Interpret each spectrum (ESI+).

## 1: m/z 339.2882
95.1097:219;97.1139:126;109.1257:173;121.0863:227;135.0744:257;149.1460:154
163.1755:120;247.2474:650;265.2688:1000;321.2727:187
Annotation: Ion formula C21H39O3+; adduct and structure open. This scan alone may not settle the call. Eluted at 1353 s.

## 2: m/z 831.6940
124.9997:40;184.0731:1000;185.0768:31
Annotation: C47H96N2O7P+; most likely C47H95N2O7P as [M+H]+. No structure assigned. Eluted at 1354 s.
Fragment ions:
124.9997 = C2H6O4P+
184.0731 = C5H15NO4P+

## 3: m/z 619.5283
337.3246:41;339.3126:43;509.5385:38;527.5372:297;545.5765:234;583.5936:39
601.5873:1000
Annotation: Best ion formula, uncertain: C39H71O5+. This scan alone may not settle the call. Much of the strong signal is not assigned to this ion. Eluted at 1356 s.

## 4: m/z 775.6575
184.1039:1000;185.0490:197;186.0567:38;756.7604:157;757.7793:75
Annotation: Best ion formula, uncertain: C44H90N2O6P+. What was isolated is the M+2 isotope of that ion. Eluted at 1363 s.

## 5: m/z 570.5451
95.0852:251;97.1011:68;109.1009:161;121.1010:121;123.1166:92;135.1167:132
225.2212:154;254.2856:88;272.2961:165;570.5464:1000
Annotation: Best ion formula, uncertain: C35H72NO4+. This scan alone may not settle the call. Eluted at 1363 s.
Fragment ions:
95.0852 = C7H11+
97.1011 = C7H13+
109.1009 = C8H13+
121.1010 = C9H13+
123.1166 = C9H15+
135.1167 = C10H15+
225.2212 = C15H29O+
570.5464 = C35H72NO4+ (precursor)

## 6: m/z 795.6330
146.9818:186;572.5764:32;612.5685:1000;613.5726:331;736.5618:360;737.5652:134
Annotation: C44H89N2NaO6P+; most likely C44H89N2O6P as [M+Na]+. No structure assigned. Class: Sphingolipids. Eluted at 1363 s.
Fragment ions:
146.9818 = C2H5NaO4P+
736.5618 = C41H80NNaO6P+ (loss of C3H9N)

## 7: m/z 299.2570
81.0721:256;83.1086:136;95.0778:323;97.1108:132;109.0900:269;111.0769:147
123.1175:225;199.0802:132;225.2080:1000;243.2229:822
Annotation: Best ion formula, uncertain: C18H35O3+. This scan alone may not settle the call. Eluted at 1366 s.

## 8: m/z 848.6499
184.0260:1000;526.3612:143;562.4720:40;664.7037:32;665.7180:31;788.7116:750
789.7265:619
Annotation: Best ion formula, uncertain: C50H91NO7P+. This scan alone may not settle the call. Much of the strong signal is not assigned to this ion. Eluted at 1368 s.

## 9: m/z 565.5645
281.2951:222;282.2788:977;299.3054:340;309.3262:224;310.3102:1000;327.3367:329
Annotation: [M+H]+ of C36H72N2O2; probably N-[2-(hexadecanoylamino)ethyl]octadecanamide, CCCCCCCCCCCCCCCCCC(=O)NCCNC(=O)CCCCCCCCCCCCCCC or a near isomer. Class: Fatty Acyls. Eluted at 1372 s.
Possible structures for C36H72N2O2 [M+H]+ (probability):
N-[2-(hexadecanoylamino)ethyl]octadecanamide, CCCCCCCCCCCCCCCCCC(=O)NCCNC(=O)CCCCCCCCCCCCCCC, p=0.73
not listed, p=0.27
Fragment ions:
281.2951 = C18H37N2+
282.2788 = C18H36NO+
299.3054 = C18H39N2O+
309.3262 = C20H41N2+
310.3102 = C20H40NO+
327.3367 = C20H43N2O+

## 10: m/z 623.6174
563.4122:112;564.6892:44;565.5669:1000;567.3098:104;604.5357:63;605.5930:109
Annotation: Likely inorganic or metal-containing ion. This scan alone may not settle the call. Eluted at 1373 s.

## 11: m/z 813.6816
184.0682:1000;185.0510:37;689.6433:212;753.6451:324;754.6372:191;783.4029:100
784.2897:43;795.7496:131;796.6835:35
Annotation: Ion formula C47H94N2O6P+; adduct and structure open. Eluted at 1374 s.

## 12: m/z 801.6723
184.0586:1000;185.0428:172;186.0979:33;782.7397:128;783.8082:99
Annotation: Best ion formula, uncertain: C46H92N2O6P+. What was isolated is the M+2 isotope of that ion. Eluted at 1378 s.

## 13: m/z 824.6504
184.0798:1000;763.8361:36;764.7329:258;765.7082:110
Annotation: Best ion formula, uncertain: C48H91NO7P+. This scan alone may not settle the call. Eluted at 1378 s.

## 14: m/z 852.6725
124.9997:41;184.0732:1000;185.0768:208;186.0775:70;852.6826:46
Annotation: Probably PC O-42:5, C50H92NO7P, as [M+H]+. What was isolated is the M+2 isotope of that ion. Eluted at 1379 s.

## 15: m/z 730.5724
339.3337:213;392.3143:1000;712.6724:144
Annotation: Ion formula C41H81NO7P+; adduct and structure open. Class: Glycerophospholipids. This scan alone may not settle the call. Eluted at 1380 s.
Fragment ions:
392.3143 = C24H42NO3+

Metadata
MS platform: LTQ Velos ETD
Sample: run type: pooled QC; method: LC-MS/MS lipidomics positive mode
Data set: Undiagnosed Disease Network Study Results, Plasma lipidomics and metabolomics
